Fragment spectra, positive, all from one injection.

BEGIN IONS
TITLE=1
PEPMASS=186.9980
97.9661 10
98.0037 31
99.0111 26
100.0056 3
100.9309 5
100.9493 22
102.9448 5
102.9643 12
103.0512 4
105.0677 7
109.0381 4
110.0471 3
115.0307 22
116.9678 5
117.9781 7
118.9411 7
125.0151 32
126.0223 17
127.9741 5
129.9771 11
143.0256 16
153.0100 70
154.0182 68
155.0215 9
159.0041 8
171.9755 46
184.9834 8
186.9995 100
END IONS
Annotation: Precursor loses H2S to 153.0100. It comes off at 7.5 min.

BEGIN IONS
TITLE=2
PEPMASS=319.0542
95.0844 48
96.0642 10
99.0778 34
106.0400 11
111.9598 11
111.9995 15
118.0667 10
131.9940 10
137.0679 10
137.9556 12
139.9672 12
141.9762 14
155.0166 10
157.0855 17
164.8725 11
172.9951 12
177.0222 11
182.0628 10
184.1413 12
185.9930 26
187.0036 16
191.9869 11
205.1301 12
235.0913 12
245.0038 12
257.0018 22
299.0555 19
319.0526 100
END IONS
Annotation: Precursor loses C6H10O4 to 172.9951. Fragments with one fitting formula: 95.0844 C7H11+. It comes off at 8.0 min.

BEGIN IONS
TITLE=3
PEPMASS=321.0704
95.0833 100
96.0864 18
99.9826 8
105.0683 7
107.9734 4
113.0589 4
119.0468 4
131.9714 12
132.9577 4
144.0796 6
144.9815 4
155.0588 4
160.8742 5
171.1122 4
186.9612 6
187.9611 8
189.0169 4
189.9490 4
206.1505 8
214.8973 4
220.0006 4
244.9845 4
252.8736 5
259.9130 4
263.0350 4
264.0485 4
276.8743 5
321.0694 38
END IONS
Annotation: Fragments with one fitting formula: 105.0683 C8H9+. It comes off at 8.2 min.

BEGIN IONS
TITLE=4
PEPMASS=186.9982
97.9672 5
98.0046 14 C4H4NS+ (C2H3NOS lost)
99.0113 17
100.9500 21 C3HS2+ (C3H6N2O lost)
102.9648 15
105.0688 6
113.0152 8 C4H5N2S+ (C2H2OS lost)
114.9657 4 C4H3S2+ (C2H4N2O lost)
115.0310 20 C4H7N2S+ (C2OS lost)
116.9689 6
117.9770 9 C3H4NS2+ (C3H3NO lost)
125.0153 39 C5H5N2S+ (CH2OS lost)
126.0226 18 C5H6N2S+•
127.0312 5 C5H7N2S+ (COS lost)
129.9766 16 C4H4NS2+ (C2H3NO lost)
130.9854 4
131.9915 5 C4H6NS2+ (C2HNO lost)
141.9777 7
142.0185 4
143.0264 22 C5H7N2OS+ (CS lost)
153.0103 85 C6H5N2OS+ (H2S lost)
154.0186 93 C6H6N2OS+•
156.0132 4
156.9883 5
159.0050 13
171.9756 55
184.9823 6
186.9988 100 precursor
END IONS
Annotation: Ion C6H7N2OS2+, likely [M+H]+ of C6H6N2OS2; structure open. It comes off at 8.2 min.

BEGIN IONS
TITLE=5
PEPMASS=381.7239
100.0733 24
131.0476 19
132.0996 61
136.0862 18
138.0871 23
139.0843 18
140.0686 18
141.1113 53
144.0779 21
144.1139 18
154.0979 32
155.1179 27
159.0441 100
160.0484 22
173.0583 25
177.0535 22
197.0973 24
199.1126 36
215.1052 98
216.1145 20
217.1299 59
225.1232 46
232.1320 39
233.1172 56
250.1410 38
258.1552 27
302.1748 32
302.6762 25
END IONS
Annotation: Fragments with one fitting formula: 141.1113 C6H13N4+. It comes off at 8.6 min.

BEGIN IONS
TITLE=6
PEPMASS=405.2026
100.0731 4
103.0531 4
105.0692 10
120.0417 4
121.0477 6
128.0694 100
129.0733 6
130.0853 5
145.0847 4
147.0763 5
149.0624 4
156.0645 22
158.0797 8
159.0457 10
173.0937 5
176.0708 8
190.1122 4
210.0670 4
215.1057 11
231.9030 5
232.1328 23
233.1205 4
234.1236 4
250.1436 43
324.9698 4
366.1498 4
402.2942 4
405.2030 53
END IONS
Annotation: Fragments with one fitting formula: 156.0645 C7H10NO3+, 128.0694 C6H10NO2+, 105.0692 C8H9+. It comes off at 8.6 min.

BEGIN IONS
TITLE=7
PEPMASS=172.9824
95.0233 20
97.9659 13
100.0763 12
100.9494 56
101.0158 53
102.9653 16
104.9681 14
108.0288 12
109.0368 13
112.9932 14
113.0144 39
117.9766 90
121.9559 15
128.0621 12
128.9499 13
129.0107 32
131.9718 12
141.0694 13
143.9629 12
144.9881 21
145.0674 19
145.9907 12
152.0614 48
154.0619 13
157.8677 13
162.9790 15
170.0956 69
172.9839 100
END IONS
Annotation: Not annotated. It comes off at 9.0 min.

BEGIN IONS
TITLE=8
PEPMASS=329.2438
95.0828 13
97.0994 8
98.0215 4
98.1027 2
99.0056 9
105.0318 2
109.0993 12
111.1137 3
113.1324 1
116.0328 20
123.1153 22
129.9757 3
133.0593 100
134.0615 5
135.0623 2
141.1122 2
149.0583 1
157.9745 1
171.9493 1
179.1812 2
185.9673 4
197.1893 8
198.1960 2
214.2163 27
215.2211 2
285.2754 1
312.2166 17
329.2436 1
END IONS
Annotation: Ranked ion formulas (unconfirmed): C17H33N2O4+ (49% of fragment height). Top candidate: [M+H]+ of C17H32N2O4. If C17H33N2O4+: fragment formulas: 133.0593 C4H9N2O3+, 123.1153 C9H15+, 116.0328 C4H6NO3+, 109.0993 C8H13+, 97.0994 C7H13+. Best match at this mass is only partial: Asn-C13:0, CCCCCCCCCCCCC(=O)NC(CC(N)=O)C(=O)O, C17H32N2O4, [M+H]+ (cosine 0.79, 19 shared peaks). It comes off at 9.1 min.

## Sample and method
Source: Xenorhabdus
MS platform: impact
Preparation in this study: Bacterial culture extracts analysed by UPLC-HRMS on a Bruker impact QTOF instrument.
Dataset: Xenorhabdus Photorhabdus GoetheUni
